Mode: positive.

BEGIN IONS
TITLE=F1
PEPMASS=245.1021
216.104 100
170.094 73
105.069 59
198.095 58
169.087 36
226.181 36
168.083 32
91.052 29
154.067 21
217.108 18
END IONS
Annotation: By mass alone: 169.087 C9H13O3+. RT 194 s.

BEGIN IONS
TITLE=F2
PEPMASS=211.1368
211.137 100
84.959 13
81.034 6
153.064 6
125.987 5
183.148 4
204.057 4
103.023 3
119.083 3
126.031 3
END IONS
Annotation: No annotation. RT 230 s.

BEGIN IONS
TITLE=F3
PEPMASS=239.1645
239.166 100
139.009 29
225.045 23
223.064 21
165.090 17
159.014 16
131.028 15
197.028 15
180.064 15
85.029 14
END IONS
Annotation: Tentative composition C14H23O3+. This scan alone may not settle the call. Much of the strong signal is not assigned to this ion. RT 276 s.

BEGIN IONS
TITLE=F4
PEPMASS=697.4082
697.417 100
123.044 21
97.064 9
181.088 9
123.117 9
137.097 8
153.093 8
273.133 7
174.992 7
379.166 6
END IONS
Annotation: By mass alone: 137.097 C9H13O+, 123.117 C9H15+. RT 589 s.

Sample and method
Source: Eggerthella lenta
MS platform: maXis
Preparation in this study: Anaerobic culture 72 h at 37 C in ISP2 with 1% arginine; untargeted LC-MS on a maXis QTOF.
Method: maXis
Strain: DSM2243UCSF
Medium: ISP2 with 1% arginine
Time: 72 h
Setting: anaerobic, 37 C
Title: UCSF E lenta cultures of 30 isolates
